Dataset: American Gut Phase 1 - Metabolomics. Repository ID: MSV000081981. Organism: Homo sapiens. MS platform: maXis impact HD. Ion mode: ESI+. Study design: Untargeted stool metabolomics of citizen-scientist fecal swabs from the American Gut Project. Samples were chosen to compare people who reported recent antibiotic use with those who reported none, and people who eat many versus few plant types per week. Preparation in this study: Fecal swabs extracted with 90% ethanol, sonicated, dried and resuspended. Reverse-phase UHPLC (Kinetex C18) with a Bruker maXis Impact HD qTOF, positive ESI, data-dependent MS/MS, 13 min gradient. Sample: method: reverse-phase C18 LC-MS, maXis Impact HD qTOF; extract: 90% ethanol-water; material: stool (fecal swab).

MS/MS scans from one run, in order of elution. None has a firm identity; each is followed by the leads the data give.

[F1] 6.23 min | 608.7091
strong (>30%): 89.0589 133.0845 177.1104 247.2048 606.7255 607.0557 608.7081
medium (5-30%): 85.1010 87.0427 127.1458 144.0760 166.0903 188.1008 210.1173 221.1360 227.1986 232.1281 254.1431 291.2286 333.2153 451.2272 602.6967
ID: Small ions: 144.0760 C5H10N3O2+, 89.0589 C4H9O2+, 85.1010 C6H13+. Commonly read as 89.0589 (polyethylene glycol unit), though other structures fit.

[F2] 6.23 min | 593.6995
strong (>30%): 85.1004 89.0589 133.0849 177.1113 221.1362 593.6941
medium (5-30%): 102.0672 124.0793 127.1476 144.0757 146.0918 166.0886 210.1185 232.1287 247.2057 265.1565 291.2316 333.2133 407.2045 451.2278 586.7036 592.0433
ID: Small ions: 146.0918 C5H12N3O2+, 144.0757 C5H10N3O2+, 127.1476 C9H19+, 89.0589 C4H9O2+, 85.1004 C6H13+. Commonly read as 89.0589 (polyethylene glycol unit), though other structures fit.

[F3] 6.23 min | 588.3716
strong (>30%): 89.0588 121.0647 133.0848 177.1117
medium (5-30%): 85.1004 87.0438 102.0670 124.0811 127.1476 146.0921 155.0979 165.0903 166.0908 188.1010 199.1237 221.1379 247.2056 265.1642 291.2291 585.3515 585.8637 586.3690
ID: Small ions: 127.1476 C9H19+, 89.0588 C4H9O2+, 87.0438 C4H7O2+, 85.1004 C6H13+. Commonly read as 89.0588 (polyethylene glycol unit), though other structures fit.

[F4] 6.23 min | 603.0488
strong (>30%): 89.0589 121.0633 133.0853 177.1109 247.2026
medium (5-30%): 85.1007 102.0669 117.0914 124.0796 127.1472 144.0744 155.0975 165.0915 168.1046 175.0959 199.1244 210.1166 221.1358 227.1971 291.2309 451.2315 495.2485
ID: Small ions: 165.0915 C10H13O2+, 127.1472 C9H19+, 117.0914 C6H13O2+, 89.0589 C4H9O2+, 85.1007 C6H13+. Commonly read as 89.0589 (polyethylene glycol unit), though other structures fit.

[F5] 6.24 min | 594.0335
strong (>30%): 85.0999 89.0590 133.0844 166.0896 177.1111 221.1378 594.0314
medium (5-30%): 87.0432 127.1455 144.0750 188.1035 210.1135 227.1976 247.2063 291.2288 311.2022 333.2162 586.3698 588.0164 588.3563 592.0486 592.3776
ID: Small ions: 89.0590 C4H9O2+, 87.0432 C4H7O2+. Commonly read as 89.0590 (polyethylene glycol unit), though other structures fit.

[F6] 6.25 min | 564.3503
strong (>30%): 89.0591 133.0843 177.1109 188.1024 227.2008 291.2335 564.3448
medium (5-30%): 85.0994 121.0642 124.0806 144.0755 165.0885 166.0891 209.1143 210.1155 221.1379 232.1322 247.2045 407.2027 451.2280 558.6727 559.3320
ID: Small ions: 89.0591 C4H9O2+. Commonly read as 89.0591 (polyethylene glycol unit), though other structures fit.

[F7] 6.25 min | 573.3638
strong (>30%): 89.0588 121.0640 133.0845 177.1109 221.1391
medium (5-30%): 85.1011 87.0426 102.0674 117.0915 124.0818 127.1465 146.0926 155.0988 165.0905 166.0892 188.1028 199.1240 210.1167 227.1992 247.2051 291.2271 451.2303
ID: Ion C30H53O10+, likely [M+H]+ of C30H52O10; structure open. (p = 0.84).
Fragment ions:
- 85.1011: C6H13+
- 89.0588: C4H9O2+
- 117.0915: C6H13O2+
- 121.0640: C8H9O+
- 165.0905: C10H13O2+
- 177.1109: C8H17O4+
- 221.1391: C10H21O5+
- 227.1992: C14H27O2+
- 247.2051: C17H27O+

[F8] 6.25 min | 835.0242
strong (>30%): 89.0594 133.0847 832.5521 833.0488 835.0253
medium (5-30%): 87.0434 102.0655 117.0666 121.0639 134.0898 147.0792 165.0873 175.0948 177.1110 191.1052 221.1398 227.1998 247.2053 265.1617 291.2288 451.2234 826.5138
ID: Small ions: 102.0655 C3H8N3O+, 89.0594 C4H9O2+, 87.0434 C4H7O2+. Commonly read as 89.0594 (polyethylene glycol unit), though other structures fit.
